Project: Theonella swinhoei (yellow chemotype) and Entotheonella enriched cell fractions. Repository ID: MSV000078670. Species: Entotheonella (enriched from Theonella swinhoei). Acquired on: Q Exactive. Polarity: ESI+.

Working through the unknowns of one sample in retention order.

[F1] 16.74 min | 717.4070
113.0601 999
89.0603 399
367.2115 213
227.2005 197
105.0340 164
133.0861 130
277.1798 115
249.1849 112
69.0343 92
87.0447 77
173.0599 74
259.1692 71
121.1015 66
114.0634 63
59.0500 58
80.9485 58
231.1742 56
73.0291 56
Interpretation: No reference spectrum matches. No formula scored well. Fragments with one fitting formula: 121.1015 C9H13+, 113.0601 C6H9O2+, 89.0603 C4H9O2+, 87.0447 C4H7O2+, 73.0291 C3H5O2+, 69.0343 C4H5O+, 59.0500 C3H7O+.

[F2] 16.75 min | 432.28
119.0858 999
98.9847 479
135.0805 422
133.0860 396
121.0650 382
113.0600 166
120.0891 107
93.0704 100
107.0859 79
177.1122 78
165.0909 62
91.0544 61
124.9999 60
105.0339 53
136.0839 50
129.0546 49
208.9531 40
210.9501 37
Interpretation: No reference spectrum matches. No formula scored well. Fragments with one fitting formula: 121.0650 C8H9O+, 119.0858 C9H11+, 113.0600 C6H9O2+, 107.0859 C8H11+, 93.0704 C7H9+, 91.0544 C7H7+.

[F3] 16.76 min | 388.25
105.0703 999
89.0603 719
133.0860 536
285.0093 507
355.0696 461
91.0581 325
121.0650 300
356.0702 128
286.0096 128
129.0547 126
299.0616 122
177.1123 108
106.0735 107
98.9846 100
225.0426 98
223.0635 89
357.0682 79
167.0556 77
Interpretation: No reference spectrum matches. No formula scored well. Fragments with one fitting formula: 121.0650 C8H9O+, 105.0703 C8H9+, 89.0603 C4H9O2+.

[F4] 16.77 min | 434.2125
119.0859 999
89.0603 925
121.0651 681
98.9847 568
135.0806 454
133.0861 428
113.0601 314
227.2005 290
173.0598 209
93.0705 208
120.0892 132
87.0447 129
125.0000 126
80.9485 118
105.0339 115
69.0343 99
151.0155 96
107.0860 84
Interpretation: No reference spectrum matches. No formula scored well. Fragments with one fitting formula: 121.0651 C8H9O+, 119.0859 C9H11+, 113.0601 C6H9O2+, 107.0860 C8H11+, 93.0705 C7H9+, 89.0603 C4H9O2+, 87.0447 C4H7O2+, 69.0343 C4H5O+.

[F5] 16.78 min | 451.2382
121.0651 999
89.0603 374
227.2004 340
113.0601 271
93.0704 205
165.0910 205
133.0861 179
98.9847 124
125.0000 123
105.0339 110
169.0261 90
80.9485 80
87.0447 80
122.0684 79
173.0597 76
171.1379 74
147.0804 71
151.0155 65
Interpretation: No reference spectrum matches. No formula scored well. Fragments with one fitting formula: 121.0651 C8H9O+, 113.0601 C6H9O2+, 93.0704 C7H9+, 89.0603 C4H9O2+, 87.0447 C4H7O2+.

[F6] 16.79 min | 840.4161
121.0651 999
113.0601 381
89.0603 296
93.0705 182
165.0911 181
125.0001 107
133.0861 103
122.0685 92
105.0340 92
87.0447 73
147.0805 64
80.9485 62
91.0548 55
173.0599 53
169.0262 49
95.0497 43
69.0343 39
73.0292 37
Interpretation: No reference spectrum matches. No formula scored well. Fragments with one fitting formula: 121.0651 C8H9O+, 113.0601 C6H9O2+, 93.0705 C7H9+, 91.0548 C7H7+, 89.0603 C4H9O2+, 87.0447 C4H7O2+.

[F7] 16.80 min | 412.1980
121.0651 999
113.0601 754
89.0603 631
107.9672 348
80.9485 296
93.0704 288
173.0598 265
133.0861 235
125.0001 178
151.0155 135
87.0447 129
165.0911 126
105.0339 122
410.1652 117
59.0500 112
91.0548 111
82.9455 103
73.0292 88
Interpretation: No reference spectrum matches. No formula scored well. Fragments with one fitting formula: 121.0651 C8H9O+, 113.0601 C6H9O2+, 93.0704 C7H9+, 91.0548 C7H7+, 89.0603 C4H9O2+, 87.0447 C4H7O2+, 73.0292 C3H5O2+, 59.0500 C3H7O+.

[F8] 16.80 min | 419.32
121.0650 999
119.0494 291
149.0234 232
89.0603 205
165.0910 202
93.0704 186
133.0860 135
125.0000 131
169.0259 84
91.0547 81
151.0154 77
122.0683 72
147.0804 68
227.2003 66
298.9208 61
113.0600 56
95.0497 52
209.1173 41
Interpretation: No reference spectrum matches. No formula scored well. Fragments with one fitting formula: 121.0650 C8H9O+, 113.0600 C6H9O2+, 95.0497 C6H7O+, 93.0704 C7H9+, 91.0547 C7H7+, 89.0603 C4H9O2+.

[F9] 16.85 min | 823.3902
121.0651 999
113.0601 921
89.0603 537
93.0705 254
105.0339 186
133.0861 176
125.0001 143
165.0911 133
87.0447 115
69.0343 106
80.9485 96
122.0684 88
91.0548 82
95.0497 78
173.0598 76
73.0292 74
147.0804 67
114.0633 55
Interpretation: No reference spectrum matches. No formula scored well. Fragments with one fitting formula: 121.0651 C8H9O+, 113.0601 C6H9O2+, 95.0497 C6H7O+, 93.0705 C7H9+, 91.0548 C7H7+, 89.0603 C4H9O2+, 87.0447 C4H7O2+, 73.0292 C3H5O2+, 69.0343 C4H5O+.

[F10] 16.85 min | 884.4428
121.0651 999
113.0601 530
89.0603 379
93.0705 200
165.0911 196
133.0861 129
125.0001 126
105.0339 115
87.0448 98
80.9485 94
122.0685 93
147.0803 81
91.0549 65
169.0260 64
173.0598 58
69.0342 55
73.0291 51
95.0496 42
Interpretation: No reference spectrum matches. No formula scored well. Fragments with one fitting formula: 121.0651 C8H9O+, 113.0601 C6H9O2+, 93.0705 C7H9+, 91.0549 C7H7+, 89.0603 C4H9O2+, 87.0448 C4H7O2+, 73.0291 C3H5O2+, 69.0342 C4H5O+.

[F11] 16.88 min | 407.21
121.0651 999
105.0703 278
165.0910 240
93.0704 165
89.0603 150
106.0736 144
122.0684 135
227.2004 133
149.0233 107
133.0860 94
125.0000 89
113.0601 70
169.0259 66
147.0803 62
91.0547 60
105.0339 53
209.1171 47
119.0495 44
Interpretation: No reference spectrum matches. No formula scored well. Fragments with one fitting formula: 121.0651 C8H9O+, 113.0601 C6H9O2+, 105.0703 C8H9+, 93.0704 C7H9+, 91.0547 C7H7+, 89.0603 C4H9O2+.

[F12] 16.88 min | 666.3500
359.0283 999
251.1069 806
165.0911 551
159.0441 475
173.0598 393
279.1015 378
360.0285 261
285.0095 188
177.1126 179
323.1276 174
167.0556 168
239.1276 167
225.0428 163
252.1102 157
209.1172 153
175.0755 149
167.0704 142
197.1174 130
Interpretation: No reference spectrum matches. No formula scored well.

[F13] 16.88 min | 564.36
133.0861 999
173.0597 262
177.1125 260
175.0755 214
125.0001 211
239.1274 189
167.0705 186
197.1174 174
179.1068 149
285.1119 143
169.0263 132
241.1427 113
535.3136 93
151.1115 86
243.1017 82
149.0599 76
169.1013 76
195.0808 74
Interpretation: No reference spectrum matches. No formula scored well. Fragments with one fitting formula: 169.1013 C13H13+.

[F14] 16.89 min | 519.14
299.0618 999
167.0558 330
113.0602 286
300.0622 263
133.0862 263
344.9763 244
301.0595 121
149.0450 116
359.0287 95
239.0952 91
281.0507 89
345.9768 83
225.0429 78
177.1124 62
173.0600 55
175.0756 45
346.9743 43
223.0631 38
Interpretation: Likely metal adduct ion. A better scan would help confirm this. Estimated probability 0.77.

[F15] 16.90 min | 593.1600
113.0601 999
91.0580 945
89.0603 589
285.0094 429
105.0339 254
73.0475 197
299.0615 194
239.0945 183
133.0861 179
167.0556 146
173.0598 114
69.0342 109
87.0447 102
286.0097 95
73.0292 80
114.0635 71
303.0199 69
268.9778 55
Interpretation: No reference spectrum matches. No formula scored well. Fragments with one fitting formula: 113.0601 C6H9O2+, 89.0603 C4H9O2+, 87.0447 C4H7O2+, 73.0292 C3H5O2+, 69.0342 C4H5O+.
